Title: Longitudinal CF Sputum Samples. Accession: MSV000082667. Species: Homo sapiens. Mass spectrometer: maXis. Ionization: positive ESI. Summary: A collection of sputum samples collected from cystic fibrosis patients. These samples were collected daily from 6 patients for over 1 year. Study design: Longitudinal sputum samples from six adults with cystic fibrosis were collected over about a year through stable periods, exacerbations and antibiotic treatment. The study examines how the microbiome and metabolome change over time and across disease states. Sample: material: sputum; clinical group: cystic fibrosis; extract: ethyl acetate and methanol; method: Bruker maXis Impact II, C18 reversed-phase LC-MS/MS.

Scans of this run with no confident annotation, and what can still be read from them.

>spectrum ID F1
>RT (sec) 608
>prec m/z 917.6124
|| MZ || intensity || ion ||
|| 259.170 || 337 ||  ||
|| 260.174 || 82 ||  ||
|| 415.175 || 734 || C23H27O7+ ||
|| 416.182 || 205 || C23H28O7+• ||
|| 471.235 || 739 || C27H35O7+ ||
|| 472.238 || 228 ||  ||
|| 527.298 || 999 || C31H43O7+ ||
|| 528.299 || 320 ||  ||
|| 563.223 || 106 ||  ||
|| 564.224 || 84 ||  ||
|| 581.242 || 510 ||  ||
|| 582.244 || 257 || C32H38O10+• ||
|| 619.283 || 166 ||  ||
|| 637.300 || 498 || C36H45O10+ ||
|| 638.301 || 194 ||  ||
|| 675.352 || 188 || C40H51O9+ ||
|| 676.344 || 95 ||  ||
|| 693.362 || 321 || C40H53O10+ ||
|| 731.415 || 217 || C44H59O9+ loss of C12H26O ||
|| 732.411 || 167 ||  ||
|| 749.417 || 110 ||  ||
|| 899.601 || 72 || C56H83O9+ loss of H2O ||
//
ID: Tentatively CC(C)(C)c1cc(CCC(=O)OCC(CO)(COC(=O)CCc2cc(C(C)(C)C)c(O)c(C(C)(C)C)c2)COC(=O)CCc2cc(C(C)(C)C)c(O)c(C(C)(C)C)c2)cc(C(C)(C)C)c1O (C56H84O10, [M+H]+). This scan alone may not settle the call. (p = 0.68).
Candidates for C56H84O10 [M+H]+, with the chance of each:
CC(C)(C)c1cc(CCC(=O)OCC(CO)(COC(=O)CCc2cc(C(C)(C)C)c(O)c(C(C)(C)C)c2)COC(=O)CCc2cc(C(C)(C)C)c(O)c(C(C)(C)C)c2)cc(C(C)(C)C)c1O 0.68
something else 0.32

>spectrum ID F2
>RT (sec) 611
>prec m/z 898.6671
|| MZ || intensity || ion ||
|| 184.072 || 999 ||  ||
|| 448.070 || 47 ||  ||
|| 475.355 || 55 ||  ||
|| 713.589 || 47 ||  ||
|| 715.604 || 132 || C52H77N+• ||
|| 718.612 || 44 || C48H80NO3+ loss of C6H13O4P ||
|| 774.640 || 43 || C51H84NO4+ loss of C3H9O3P ||
|| 839.601 || 135 ||  ||
|| 840.589 || 187 || C50H83NO7P+ loss of C4H10 ||
|| 840.652 || 59 ||  ||
|| 841.625 || 119 ||  ||
|| 842.618 || 77 ||  ||
|| 877.692 || 42 ||  ||
|| 896.534 || 53 ||  ||
|| 898.663 || 339 || C54H93NO7P+ precursor ||
//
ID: Tentative composition C54H93NO7P+. (p = 0.58)

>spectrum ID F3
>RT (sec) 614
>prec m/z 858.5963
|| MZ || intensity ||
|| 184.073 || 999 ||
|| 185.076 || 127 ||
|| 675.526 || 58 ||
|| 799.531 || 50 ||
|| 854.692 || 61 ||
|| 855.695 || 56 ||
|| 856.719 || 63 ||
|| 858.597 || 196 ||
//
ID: Probably PC 42:8, C50H84NO8P, as [M+H]+. This scan alone may not settle the call. (p = 0.80)

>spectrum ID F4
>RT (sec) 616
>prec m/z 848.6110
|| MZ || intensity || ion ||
|| 184.072 || 999 ||  ||
|| 250.253 || 254 || C17H32N+ ||
|| 251.252 || 48 ||  ||
|| 488.482 || 69 || C33H62NO+ ||
|| 506.492 || 379 || C33H64NO2+ ||
|| 507.494 || 100 ||  ||
|| 789.576 || 46 || C47H82O7P+ loss of C2H5NO ||
|| 830.596 || 93 ||  ||
|| 831.599 || 42 ||  ||
//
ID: Tentative composition C49H87NO8P+. This scan alone may not settle the call. (p = 0.71)

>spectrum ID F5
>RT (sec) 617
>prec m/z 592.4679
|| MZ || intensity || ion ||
|| 99.111 || 84 ||  ||
|| 104.107 || 999 || C5H14NO+ ||
|| 104.138 || 73 ||  ||
|| 124.999 || 121 || C2H6O4P+ ||
|| 143.013 || 83 ||  ||
|| 149.091 || 81 ||  ||
|| 184.073 || 855 ||  ||
|| 207.102 || 77 || C12H15O3+ ||
|| 207.131 || 76 ||  ||
|| 237.111 || 87 ||  ||
|| 237.163 || 96 || C18H21+ ||
|| 255.032 || 72 ||  ||
|| 308.233 || 74 || C15H35NO3P+ ||
|| 310.307 || 259 ||  ||
|| 327.102 || 80 ||  ||
|| 391.168 || 76 ||  ||
|| 396.389 || 104 ||  ||
|| 460.249 || 66 ||  ||
|| 574.452 || 77 ||  ||
|| 590.459 || 138 ||  ||
|| 590.598 || 67 ||  ||
|| 592.468 || 701 || C32H67NO6P+ precursor ||
//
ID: Probably LPC O-24:1, C32H66NO6P, as [M+H]+. (p = 0.75)

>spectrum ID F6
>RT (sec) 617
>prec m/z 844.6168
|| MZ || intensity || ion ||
|| 146.981 || 120 || C2H5NaO4P+ ||
|| 184.073 || 999 ||  ||
|| 185.072 || 60 ||  ||
|| 250.250 || 497 || C15H33NNa+ ||
|| 264.267 || 155 || C18H34N+ ||
|| 268.268 || 103 ||  ||
|| 476.482 || 41 || C32H62NO+ ||
|| 488.483 || 159 || C33H62NO+ ||
|| 506.490 || 638 || C31H65NNaO2+ ||
|| 507.502 || 70 ||  ||
|| 661.546 || 55 ||  ||
|| 668.557 || 57 ||  ||
|| 783.529 || 221 ||  ||
|| 784.546 || 74 ||  ||
|| 785.551 || 182 ||  ||
|| 786.549 || 126 || C45H80NaO7P+• ||
|| 787.560 || 128 || C45H81NaO7P+ loss of C3H7N ||
|| 788.562 || 43 ||  ||
|| 789.580 || 67 || C47H82O7P+ loss of CH6NNa ||
|| 830.589 || 105 ||  ||
|| 842.596 || 166 ||  ||
|| 844.617 || 200 || C48H88NNaO7P+ precursor ||
//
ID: Tentative composition C48H88NNaO7P+. Likely class: Glycerophospholipids. (p = 0.89)

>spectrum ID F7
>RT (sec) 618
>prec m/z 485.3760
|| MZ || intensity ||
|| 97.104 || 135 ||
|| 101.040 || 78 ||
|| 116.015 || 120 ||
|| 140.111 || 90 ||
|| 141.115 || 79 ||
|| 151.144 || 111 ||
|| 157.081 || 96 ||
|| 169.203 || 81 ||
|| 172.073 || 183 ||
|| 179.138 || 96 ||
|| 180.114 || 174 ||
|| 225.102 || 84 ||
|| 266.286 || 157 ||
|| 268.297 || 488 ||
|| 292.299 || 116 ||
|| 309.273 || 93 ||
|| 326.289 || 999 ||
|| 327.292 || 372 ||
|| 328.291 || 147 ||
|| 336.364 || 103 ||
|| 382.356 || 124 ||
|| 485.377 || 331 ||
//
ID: The ion is C27H53N2O3S+. This scan alone may not settle the call.

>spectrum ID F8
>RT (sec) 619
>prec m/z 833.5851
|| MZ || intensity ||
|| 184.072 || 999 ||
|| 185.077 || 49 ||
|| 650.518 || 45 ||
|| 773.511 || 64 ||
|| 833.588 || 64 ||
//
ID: Probably PC 40:7, C48H82NO8P, as [M+H]+. What was isolated is the M+1 isotope of that ion. (p = 0.84)

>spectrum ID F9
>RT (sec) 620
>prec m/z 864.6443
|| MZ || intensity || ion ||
|| 146.979 || 108 ||  ||
|| 184.073 || 999 ||  ||
|| 185.076 || 187 ||  ||
|| 265.093 || 73 ||  ||
|| 265.269 || 89 ||  ||
|| 282.278 || 173 || C18H36NO+ ||
|| 492.507 || 75 ||  ||
|| 520.510 || 180 ||  ||
|| 538.513 || 119 ||  ||
|| 539.526 || 130 ||  ||
|| 605.544 || 83 ||  ||
|| 677.526 || 67 || C41H74O5P+ loss of C9H17NO3 ||
|| 678.568 || 106 || C42H79O4P+• ||
|| 797.644 || 74 ||  ||
|| 801.527 || 95 ||  ||
|| 803.552 || 127 ||  ||
|| 806.598 || 73 ||  ||
|| 860.597 || 95 ||  ||
|| 860.646 || 79 ||  ||
|| 861.617 || 88 ||  ||
|| 862.598 || 75 ||  ||
|| 864.643 || 157 || C50H91NO8P+ precursor ||
//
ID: Probably PC 42:5, C50H90NO8P, as [M+H]+. (p = 0.75)

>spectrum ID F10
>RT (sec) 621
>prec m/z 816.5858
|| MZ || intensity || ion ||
|| 146.982 || 77 || C2H5NaO4P+ ||
|| 184.073 || 999 ||  ||
|| 185.077 || 57 ||  ||
|| 633.520 || 57 ||  ||
|| 757.512 || 214 || C43H75NaO7P+ loss of C3H9N ||
|| 758.516 || 98 ||  ||
|| 759.524 || 112 ||  ||
|| 816.583 || 181 || C46H84NNaO7P+ precursor ||
//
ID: Tentative composition C46H84NNaO7P+. (p = 0.66)

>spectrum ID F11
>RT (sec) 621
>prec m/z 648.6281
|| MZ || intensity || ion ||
|| 252.265 || 75 ||  ||
|| 264.268 || 999 || C18H34N+ ||
|| 265.272 || 208 ||  ||
|| 282.274 || 213 ||  ||
|| 612.612 || 43 ||  ||
//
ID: Probably Cer 42:2;O2, C42H81NO3, as [M+H]+. This scan alone may not settle the call. (p = 0.70)

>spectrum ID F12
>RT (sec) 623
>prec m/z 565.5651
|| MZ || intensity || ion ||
|| 95.084 || 75 || C7H11+ ||
|| 104.107 || 65 || C5H14NO+ ||
|| 107.085 || 75 || C8H11+ ||
|| 123.112 || 69 ||  ||
|| 132.011 || 63 ||  ||
|| 137.095 || 64 || C9H13O+ ||
|| 153.068 || 68 ||  ||
|| 223.102 || 122 ||  ||
|| 274.061 || 63 ||  ||
|| 281.295 || 270 || C18H37N2+ ||
|| 282.279 || 999 || C18H36NO+ ||
|| 283.287 || 235 ||  ||
|| 299.304 || 217 ||  ||
|| 309.328 || 214 ||  ||
|| 310.306 || 786 ||  ||
|| 311.313 || 146 ||  ||
|| 312.329 || 68 ||  ||
|| 325.162 || 68 ||  ||
|| 327.336 || 159 || C20H43N2O+ ||
|| 335.226 || 70 ||  ||
|| 341.158 || 64 ||  ||
|| 435.309 || 78 ||  ||
//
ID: Likely formula C36H72N2O2 ([M+H]+, ion C36H73N2O2+). (p = 0.82).
Candidates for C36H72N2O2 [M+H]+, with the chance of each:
N-[2-(hexadecanoylamino)ethyl]octadecanamide, CCCCCCCCCCCCCCCCCC(=O)NCCNC(=O)CCCCCCCCCCCCCCC 0.31
N-[4-(hexadecanoylamino)butyl]hexadecanamide, CCCCCCCCCCCCCCCC(=O)NCCCCNC(=O)CCCCCCCCCCCCCCC 0.13
something else 0.56

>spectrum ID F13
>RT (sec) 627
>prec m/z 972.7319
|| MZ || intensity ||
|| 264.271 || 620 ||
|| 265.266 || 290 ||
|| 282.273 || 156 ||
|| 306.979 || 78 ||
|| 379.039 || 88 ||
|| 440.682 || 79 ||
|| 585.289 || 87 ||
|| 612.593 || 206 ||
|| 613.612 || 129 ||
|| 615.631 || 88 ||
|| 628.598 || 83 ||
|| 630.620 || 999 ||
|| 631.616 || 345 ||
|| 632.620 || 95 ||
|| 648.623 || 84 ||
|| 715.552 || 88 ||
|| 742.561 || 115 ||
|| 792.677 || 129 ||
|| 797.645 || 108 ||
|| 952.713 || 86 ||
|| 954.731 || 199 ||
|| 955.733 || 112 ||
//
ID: The ion is C54H102NO13+.

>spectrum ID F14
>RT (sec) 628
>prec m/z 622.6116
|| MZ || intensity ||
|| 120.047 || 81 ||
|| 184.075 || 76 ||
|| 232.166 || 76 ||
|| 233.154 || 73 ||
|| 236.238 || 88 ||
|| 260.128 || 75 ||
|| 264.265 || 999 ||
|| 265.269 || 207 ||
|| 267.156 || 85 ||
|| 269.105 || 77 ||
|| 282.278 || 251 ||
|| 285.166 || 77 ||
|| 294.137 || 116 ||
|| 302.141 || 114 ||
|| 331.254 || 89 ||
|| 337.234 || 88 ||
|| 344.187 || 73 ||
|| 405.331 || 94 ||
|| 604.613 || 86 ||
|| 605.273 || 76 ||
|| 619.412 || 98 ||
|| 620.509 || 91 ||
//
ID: The ion is C40H80NO3+. Some main peaks are unassigned, so the spectrum may be mixed.

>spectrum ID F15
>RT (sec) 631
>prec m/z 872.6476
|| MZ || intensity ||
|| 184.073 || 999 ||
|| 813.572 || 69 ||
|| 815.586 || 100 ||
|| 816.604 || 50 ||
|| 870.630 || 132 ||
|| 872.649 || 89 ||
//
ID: Tentative composition C52H91NO7P+. This scan alone may not settle the call. (p = 0.72)

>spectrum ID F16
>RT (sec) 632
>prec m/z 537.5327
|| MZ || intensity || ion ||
|| 281.296 || 77 ||  ||
|| 282.277 || 999 || C18H36NO+ ||
|| 283.283 || 239 ||  ||
|| 299.306 || 212 ||  ||
|| 310.310 || 62 || C20H40NO+ ||
//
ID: Likely formula C34H68N2O2 ([M+H]+, ion C34H69N2O2+). This scan alone may not settle the call. (p = 0.92).
Candidates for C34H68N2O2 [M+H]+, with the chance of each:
N-[2-(hexadecanoylamino)ethyl]hexadecanamide, CCCCCCCCCCCCCCCC(=O)NCCNC(=O)CCCCCCCCCCCCCCC 0.45
something else 0.55

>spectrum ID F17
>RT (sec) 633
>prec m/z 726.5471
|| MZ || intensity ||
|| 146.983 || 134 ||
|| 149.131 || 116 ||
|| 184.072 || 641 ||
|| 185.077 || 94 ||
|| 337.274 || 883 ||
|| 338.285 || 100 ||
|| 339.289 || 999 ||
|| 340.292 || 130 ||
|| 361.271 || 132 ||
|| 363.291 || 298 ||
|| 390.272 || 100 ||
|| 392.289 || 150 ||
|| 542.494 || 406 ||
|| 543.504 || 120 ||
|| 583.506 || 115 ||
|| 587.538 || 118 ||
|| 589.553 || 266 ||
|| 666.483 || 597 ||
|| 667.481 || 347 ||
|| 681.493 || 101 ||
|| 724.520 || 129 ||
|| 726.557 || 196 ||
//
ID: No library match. No formula scored well.

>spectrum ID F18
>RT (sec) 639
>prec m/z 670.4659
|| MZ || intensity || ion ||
|| 113.059 || 73 || C6H9O2+ ||
|| 119.084 || 999 || C9H11+ ||
|| 165.167 || 83 ||  ||
|| 175.111 || 89 || C12H15O+ ||
|| 183.060 || 84 ||  ||
|| 184.069 || 76 ||  ||
|| 224.120 || 82 ||  ||
|| 229.122 || 86 || C15H17O2+ ||
|| 251.233 || 83 ||  ||
|| 252.269 || 78 ||  ||
|| 255.122 || 117 || C13H19O5+ ||
|| 262.260 || 85 ||  ||
|| 264.270 || 78 ||  ||
|| 281.290 || 80 ||  ||
|| 282.274 || 110 ||  ||
|| 349.241 || 82 ||  ||
|| 367.284 || 87 || C22H39O4+ ||
|| 383.409 || 78 ||  ||
|| 398.237 || 79 ||  ||
|| 654.441 || 86 ||  ||
|| 667.354 || 79 ||  ||
|| 668.628 || 137 ||  ||
//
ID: Tentative composition C40H64NO7+. (p = 0.75)

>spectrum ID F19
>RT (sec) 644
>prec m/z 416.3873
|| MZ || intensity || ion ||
|| 77.038 || 21 || C6H5+ ||
|| 97.064 || 14 || C6H9O+ ||
|| 121.066 || 16 ||  ||
|| 122.095 || 34 || C8H12N+ ||
|| 123.086 || 17 ||  ||
|| 145.016 || 16 ||  ||
|| 150.091 || 210 || C9H12NO+ ||
|| 151.096 || 86 ||  ||
|| 152.076 || 17 ||  ||
|| 153.056 || 32 ||  ||
|| 153.089 || 17 ||  ||
|| 162.086 || 15 ||  ||
|| 164.115 || 27 ||  ||
|| 171.034 || 16 ||  ||
|| 178.118 || 14 ||  ||
|| 184.079 || 21 ||  ||
|| 192.134 || 25 ||  ||
|| 193.140 || 15 ||  ||
|| 206.151 || 25 ||  ||
|| 255.949 || 16 ||  ||
|| 345.164 || 14 ||  ||
|| 416.386 || 999 || C28H50NO+ precursor ||
//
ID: Tentative composition C28H50NO+. Likely class: Prenol lipids. (p = 0.77).
Candidates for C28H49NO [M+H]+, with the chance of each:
Cc1c(N)cc2c(c1C)OC(C)(CCCC(C)CCCC(C)CCCC(C)C)CC2 0.05
Cc1cc(N)c(C)c2c1OC(C)(CCCC(C)CCCC(C)CCCC(C)C)CC2 0.05
something else 0.90

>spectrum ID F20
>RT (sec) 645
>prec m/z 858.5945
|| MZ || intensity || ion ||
|| 146.982 || 162 ||  ||
|| 184.072 || 999 ||  ||
|| 185.075 || 110 ||  ||
|| 264.267 || 356 || C18H34N+ ||
|| 282.279 || 45 || C18H36NO+ ||
|| 502.497 || 75 || C34H64NO+ ||
|| 520.504 || 283 ||  ||
|| 521.506 || 49 ||  ||
|| 673.513 || 69 || C38H74O7P+ loss of C12H11NO ||
|| 674.525 || 63 || C41H73NO4P+ loss of C9H12O4 ||
|| 675.526 || 187 ||  ||
|| 677.534 || 43 ||  ||
|| 797.508 || 67 ||  ||
|| 798.504 || 40 ||  ||
|| 799.518 || 154 ||  ||
|| 800.538 || 67 ||  ||
|| 801.533 || 94 ||  ||
|| 844.615 || 64 ||  ||
|| 855.701 || 52 ||  ||
|| 856.708 || 50 ||  ||
|| 858.591 || 248 || C50H85NO8P+ precursor ||
//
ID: A weak lead: PC 42:8, C50H84NO8P, [M+H]+. This scan alone may not settle the call. (p = 0.69)

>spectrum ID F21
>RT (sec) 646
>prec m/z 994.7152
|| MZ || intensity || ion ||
|| 123.117 || 78 || C9H15+ ||
|| 179.138 || 88 ||  ||
|| 202.079 || 81 ||  ||
|| 334.179 || 83 || C22H24NO2+ ||
|| 401.172 || 73 ||  ||
|| 427.195 || 81 || C21H31O9+ ||
|| 437.283 || 91 || C32H37O+ ||
|| 457.252 || 71 || C34H33O+ ||
|| 630.641 || 94 ||  ||
|| 710.524 || 71 ||  ||
|| 740.560 || 76 || C40H79NNaO9+ ||
|| 745.524 || 74 || C42H74NaO9+ ||
|| 790.571 || 149 ||  ||
|| 792.600 || 101 || C46H82NO9+ ||
|| 796.629 || 81 || C46H86NO9+ loss of C8H15NaO4 ||
|| 797.614 || 116 || C46H85O10+ loss of C8H16NNaO3 ||
|| 801.658 || 85 ||  ||
|| 810.594 || 89 || C42H84NO13+ loss of C12H17Na ||
|| 845.411 || 90 ||  ||
|| 876.599 || 73 ||  ||
|| 992.706 || 438 ||  ||
|| 994.718 || 999 || C54H101NNaO13+ precursor ||
//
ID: The ion is C54H101NNaO13+. Likely class: Sphingolipids. Another ion of the same compound would help confirm this. (p = 0.97)

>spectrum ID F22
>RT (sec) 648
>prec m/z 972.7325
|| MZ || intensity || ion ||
|| 262.249 || 132 ||  ||
|| 264.267 || 681 || C18H34N+ ||
|| 265.267 || 244 ||  ||
|| 282.275 || 192 ||  ||
|| 601.614 || 54 ||  ||
|| 610.588 || 261 ||  ||
|| 611.597 || 54 || C39H79O4+ ||
|| 612.608 || 198 || C42H78NO+ ||
|| 628.601 || 532 || C42H78NO2+ ||
|| 629.606 || 240 ||  ||
|| 630.616 || 999 || C42H80NO2+ ||
|| 630.785 || 53 ||  ||
|| 631.620 || 411 ||  ||
|| 632.614 || 146 ||  ||
|| 648.622 || 63 ||  ||
|| 768.589 || 55 ||  ||
|| 952.693 || 137 ||  ||
|| 952.783 || 53 ||  ||
|| 953.729 || 110 ||  ||
|| 954.724 || 304 || C54H100NO12+ loss of H2O ||
|| 955.725 || 107 ||  ||
|| 956.755 || 71 ||  ||
//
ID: Likely formula C54H101NO13 ([M+H]+, ion C54H102NO13+). Likely class: Sphingolipids. (p = 0.90)
